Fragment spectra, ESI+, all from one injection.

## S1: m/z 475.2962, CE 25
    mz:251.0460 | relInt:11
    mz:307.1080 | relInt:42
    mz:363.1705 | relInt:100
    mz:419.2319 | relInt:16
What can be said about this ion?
Tentative composition C28H44O4P+. The call may need more than this one scan. RT = 6.8 min

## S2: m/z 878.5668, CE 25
    mz:86.0968 | relInt:5 | id:C5H12N+
    mz:184.0728 | relInt:100 | id:C5H15NO4P+
    mz:878.5675 | relInt:4 | id:C52H81NO8P+ precursor
Annotation?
Likely the lipid PC 44:12 (C52H80NO8P, [M+H]+). RT = 7.0 min

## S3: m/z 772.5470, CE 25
    mz:184.0729 | relInt:100 | id:C5H15NO4P+
    mz:772.5463 | relInt:9 | id:C42H79NO9P+ precursor
Which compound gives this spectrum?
Likely the lipid PC 34:3;O (C42H78NO9P, [M+H]+). RT = 7.1 min

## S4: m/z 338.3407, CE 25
    mz:81.0703 | relInt:12 | id:C6H9+
    mz:82.9888 | relInt:4
    mz:83.0859 | relInt:15 | id:C6H11+
    mz:84.9557 | relInt:5
    mz:95.0856 | relInt:12 | id:C7H11+
    mz:97.1012 | relInt:15 | id:C7H13+
    mz:100.0758 | relInt:23 | id:C5H10NO+
    mz:107.0849 | relInt:6 | id:C8H11+
    mz:111.0800 | relInt:8 | id:C7H11O+
    mz:111.1168 | relInt:12 | id:C8H15+
    mz:114.0912 | relInt:9 | id:C6H12NO+
    mz:121.1014 | relInt:9 | id:C9H13+
    mz:123.1162 | relInt:6 | id:C9H15+
    mz:135.1163 | relInt:8 | id:C10H15+
    mz:149.1319 | relInt:6 | id:C11H17+
    mz:174.0755 | relInt:5
    mz:231.0385 | relInt:6
    mz:303.3045 | relInt:15 | id:C22H39+
    mz:321.3132 | relInt:22
    mz:338.3408 | relInt:100 | id:C22H44NO+ precursor
What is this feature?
Tentatively the lipid FA 22:1 amide (C22H43NO, [M+H]+). RT = 6.9 min

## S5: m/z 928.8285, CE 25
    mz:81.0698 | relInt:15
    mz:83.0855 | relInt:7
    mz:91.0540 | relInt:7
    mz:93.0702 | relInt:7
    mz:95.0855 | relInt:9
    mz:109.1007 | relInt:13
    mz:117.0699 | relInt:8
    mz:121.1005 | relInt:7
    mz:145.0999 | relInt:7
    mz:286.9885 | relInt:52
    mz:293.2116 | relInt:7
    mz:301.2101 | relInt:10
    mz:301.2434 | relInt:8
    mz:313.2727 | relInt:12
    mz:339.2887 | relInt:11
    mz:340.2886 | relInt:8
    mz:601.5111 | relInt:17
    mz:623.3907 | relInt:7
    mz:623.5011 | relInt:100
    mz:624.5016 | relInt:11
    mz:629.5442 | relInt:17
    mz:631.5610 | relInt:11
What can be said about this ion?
Ion formula C59H110NO6+; adduct and structure open. RT = 7.1 min

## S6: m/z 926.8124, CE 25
    mz:79.0545 | relInt:11 | id:C6H7+
    mz:81.0702 | relInt:25 | id:C6H9+
    mz:91.0543 | relInt:9 | id:C7H7+
    mz:93.0700 | relInt:17 | id:C7H9+
    mz:95.0857 | relInt:25 | id:C7H11+
    mz:107.0855 | relInt:10 | id:C8H11+
    mz:109.1010 | relInt:11 | id:C8H13+
    mz:119.0851 | relInt:14 | id:C9H11+
    mz:121.1010 | relInt:16 | id:C9H13+
    mz:123.1169 | relInt:9 | id:C9H15+
    mz:133.1004 | relInt:9 | id:C10H13+
    mz:184.0733 | relInt:11 | id:C9H12O4+•
    mz:301.2399 | relInt:14 | id:C20H31NO+•
    mz:337.2730 | relInt:81 | id:C21H37O3+
    mz:338.2772 | relInt:59
    mz:339.2868 | relInt:17
    mz:363.2885 | relInt:39 | id:C23H39O3+
    mz:577.5117 | relInt:10
    mz:627.5316 | relInt:21
    mz:629.5439 | relInt:10
    mz:649.5169 | relInt:100
    mz:650.5223 | relInt:8
What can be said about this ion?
Ion formula C59H108NO6+; adduct and structure open. Likely class: Glycerolipids. A better scan would help confirm this. RT = 7.0 min

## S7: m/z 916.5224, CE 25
    mz:86.0968 | relInt:39 | id:C5H12N+
    mz:162.9553 | relInt:59 | id:C2H5KO4P+
    mz:695.5082 | relInt:4
    mz:733.4545 | relInt:30
    mz:857.4500 | relInt:100 | id:C49H71KO8P+
    mz:916.5229 | relInt:35 | id:C52H80KNO8P+ precursor
Best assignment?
Likely the lipid PC 44:12 (C52H80NO8P, [M+K]+). This ion alone may not settle the call. RT = 7.0 min

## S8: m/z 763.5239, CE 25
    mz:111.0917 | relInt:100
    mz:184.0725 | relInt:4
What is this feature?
Tentative composition C42H77NaO8P+. This ion alone may not settle the call. Much of the strong signal is not assigned to this ion. RT = 6.8 min

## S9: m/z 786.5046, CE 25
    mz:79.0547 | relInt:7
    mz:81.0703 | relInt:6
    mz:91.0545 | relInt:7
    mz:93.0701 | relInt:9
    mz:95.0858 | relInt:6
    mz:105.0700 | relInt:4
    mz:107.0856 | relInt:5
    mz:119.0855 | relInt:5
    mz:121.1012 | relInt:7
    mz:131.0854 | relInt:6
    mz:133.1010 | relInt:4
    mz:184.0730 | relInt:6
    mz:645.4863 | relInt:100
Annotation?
Ion formula C45H73NO8P+; adduct and structure open. RT = 7.0 min

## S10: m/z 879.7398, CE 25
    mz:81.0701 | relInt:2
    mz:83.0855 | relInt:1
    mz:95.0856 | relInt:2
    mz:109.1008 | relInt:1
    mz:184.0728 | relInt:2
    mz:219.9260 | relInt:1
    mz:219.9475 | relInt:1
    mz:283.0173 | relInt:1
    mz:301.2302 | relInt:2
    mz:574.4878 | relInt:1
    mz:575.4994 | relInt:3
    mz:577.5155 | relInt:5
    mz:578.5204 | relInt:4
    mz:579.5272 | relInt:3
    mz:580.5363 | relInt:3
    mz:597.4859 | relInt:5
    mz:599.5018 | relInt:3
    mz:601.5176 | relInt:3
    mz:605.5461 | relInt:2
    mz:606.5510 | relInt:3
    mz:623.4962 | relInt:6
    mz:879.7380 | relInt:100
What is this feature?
Low-mass fragments fit 109.1008 C8H13+, 95.0856 C7H11+, 83.0855 C6H11+, 81.0701 C6H9+. No confident formula. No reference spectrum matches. RT = 6.8 min

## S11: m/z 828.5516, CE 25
    mz:86.0967 | relInt:5 | id:C5H12N+
    mz:184.0728 | relInt:100 | id:C5H15NO4P+
    mz:828.5507 | relInt:4 | id:C48H79NO8P+ precursor
Which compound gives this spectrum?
Likely the lipid PC 40:9 (C48H78NO8P, [M+H]+). RT = 6.8 min

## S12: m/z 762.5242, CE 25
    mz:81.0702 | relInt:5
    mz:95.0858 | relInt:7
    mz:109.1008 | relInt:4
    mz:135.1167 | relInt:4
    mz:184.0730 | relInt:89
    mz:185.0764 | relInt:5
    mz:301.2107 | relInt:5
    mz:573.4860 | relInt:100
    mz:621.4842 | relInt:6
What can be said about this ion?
Ion formula C40H77NO10P+; adduct and structure open. RT = 7.0 min

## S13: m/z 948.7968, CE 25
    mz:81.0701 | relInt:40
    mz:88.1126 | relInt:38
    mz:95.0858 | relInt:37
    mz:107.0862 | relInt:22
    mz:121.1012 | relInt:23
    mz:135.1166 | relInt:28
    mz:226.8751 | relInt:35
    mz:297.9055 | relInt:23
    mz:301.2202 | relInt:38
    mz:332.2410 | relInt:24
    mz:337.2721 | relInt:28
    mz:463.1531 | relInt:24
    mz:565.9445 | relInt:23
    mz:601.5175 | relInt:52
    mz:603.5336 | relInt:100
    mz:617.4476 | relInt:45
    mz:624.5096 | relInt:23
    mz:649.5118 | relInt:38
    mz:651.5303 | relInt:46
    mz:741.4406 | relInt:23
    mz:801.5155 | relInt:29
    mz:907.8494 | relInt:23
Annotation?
Tentative composition C61H106NO6+. RT = 7.1 min

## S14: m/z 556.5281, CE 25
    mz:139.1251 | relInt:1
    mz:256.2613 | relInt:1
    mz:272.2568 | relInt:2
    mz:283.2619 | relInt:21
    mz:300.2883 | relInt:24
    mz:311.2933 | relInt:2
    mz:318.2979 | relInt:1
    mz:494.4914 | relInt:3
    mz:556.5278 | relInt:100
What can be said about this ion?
Ion formula C34H70NO4+; adduct and structure open. A better scan would help confirm this. RT = 7.1 min

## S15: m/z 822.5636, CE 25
    mz:86.0968 | relInt:4 | id:C5H12N+
    mz:184.0729 | relInt:100 | id:C5H15NO4P+
    mz:804.5533 | relInt:5 | id:C46H79NO8P+
What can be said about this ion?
Likely the lipid PC 38:6;O (C46H80NO9P, [M+H]+). RT = 6.9 min

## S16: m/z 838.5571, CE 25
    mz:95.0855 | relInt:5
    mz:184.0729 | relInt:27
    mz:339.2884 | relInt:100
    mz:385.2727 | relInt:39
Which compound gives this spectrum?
Ion formula C46H81NO10P+; adduct and structure open. RT = 6.9 min

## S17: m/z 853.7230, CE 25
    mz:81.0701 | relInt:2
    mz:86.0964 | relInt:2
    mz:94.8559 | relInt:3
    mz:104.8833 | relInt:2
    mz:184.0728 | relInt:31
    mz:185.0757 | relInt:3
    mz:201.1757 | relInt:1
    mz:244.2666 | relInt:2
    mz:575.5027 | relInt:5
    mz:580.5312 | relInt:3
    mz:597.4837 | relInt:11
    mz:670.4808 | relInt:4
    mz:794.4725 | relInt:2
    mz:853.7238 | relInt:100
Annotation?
Low-mass fragments fit 86.0964 C5H12N+, 81.0701 C6H9+. No confident formula. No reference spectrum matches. RT = 6.9 min

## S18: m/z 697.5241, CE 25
    mz:86.0968 | relInt:15 | id:C5H12N+
    mz:119.0853 | relInt:5 | id:C9H11+
    mz:146.9814 | relInt:15 | id:C2H5NaO4P+
    mz:514.4576 | relInt:100
    mz:638.4503 | relInt:88 | id:C34H66NNaO6P+
    mz:697.5231 | relInt:35 | id:C37H75N2NaO6P+ precursor
Best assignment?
Ion formula C37H75N2NaO6P+; adduct and structure open. RT = 7.1 min

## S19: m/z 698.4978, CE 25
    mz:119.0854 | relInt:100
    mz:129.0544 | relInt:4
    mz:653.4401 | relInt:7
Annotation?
Tentative formulas, best first: C42H68NO7+ (score 0.89, explains 93%). If right, neutral C42H67NO7, [M+H]+. If C42H68NO7+: fragment formulas: 653.4401 C40H61O7+, 129.0544 C6H9O3+, 119.0854 C9H11+. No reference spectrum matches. RT = 6.8 min

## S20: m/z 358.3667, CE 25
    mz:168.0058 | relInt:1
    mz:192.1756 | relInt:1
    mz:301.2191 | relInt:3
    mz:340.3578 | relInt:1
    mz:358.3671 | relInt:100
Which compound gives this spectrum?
Tentative composition C22H48NO2+. RT = 7.2 min

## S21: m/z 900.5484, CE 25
    mz:86.0968 | relInt:14 | id:C5H12N+
    mz:146.9814 | relInt:22 | id:C2H5NaO4P+
    mz:513.2367 | relInt:4
    mz:601.5184 | relInt:4
    mz:695.5021 | relInt:6
    mz:717.4833 | relInt:100
    mz:841.4760 | relInt:26 | id:C49H71NaO8P+
    mz:900.5485 | relInt:18 | id:C52H80NNaO8P+ precursor
Which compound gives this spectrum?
Likely the lipid PC 44:12 (C52H80NO8P, [M+Na]+). RT = 6.9 min

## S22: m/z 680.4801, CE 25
    mz:104.0201 | relInt:7
    mz:109.0020 | relInt:6
    mz:144.9024 | relInt:6
    mz:148.0524 | relInt:6
    mz:189.7704 | relInt:6
    mz:259.2751 | relInt:6
    mz:287.8171 | relInt:6
    mz:301.2326 | relInt:23
    mz:439.2031 | relInt:12 | id:C26H32O4P+
    mz:495.2655 | relInt:90 | id:C30H40O4P+
    mz:551.3268 | relInt:92
    mz:607.3900 | relInt:100 | id:C38H56O4P+
    mz:663.4557 | relInt:47 | id:C42H64O4P+
Which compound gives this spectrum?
[M+NH4]+ of C42H63O4P; probably Tris(2,4-di-tert-butylphenyl)phosphate, CC(C)(C)c1ccc(OP(=O)(Oc2ccc(C(C)(C)C)cc2C(C)(C)C)Oc2ccc(C(C)(C)C)cc2C(C)(C)C)c(C(C)(C)C)c1 or a near isomer. RT = 7.0 min.
Possible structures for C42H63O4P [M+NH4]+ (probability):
Tris(2,4-di-tert-butylphenyl)phosphate, CC(C)(C)c1ccc(OP(=O)(Oc2ccc(C(C)(C)C)cc2C(C)(C)C)Oc2ccc(C(C)(C)C)cc2C(C)(C)C)c(C(C)(C)C)c1: 0.35
tris(3,5-ditert-butylphenyl) phosphate, CC(C)(C)c1cc(OP(=O)(Oc2cc(C(C)(C)C)cc(C(C)(C)C)c2)Oc2cc(C(C)(C)C)cc(C(C)(C)C)c2)cc(C(C)(C)C)c1: 0.04
none of these: 0.61

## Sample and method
Organism or sample type: Mus musculus
Mass spectrometer: Thermo Q Exactive Plus Orbitrap
Run details: genotype: wild type; treatment: 24 h fasting then N-acetylcysteine; material: liver; time: 3 h NAC; method: positive mode, reversed phase C18; chromatography: Reversed phase; ACQUITY UPLC CSH C18 (100 x 2.1mm,1.7um)
Data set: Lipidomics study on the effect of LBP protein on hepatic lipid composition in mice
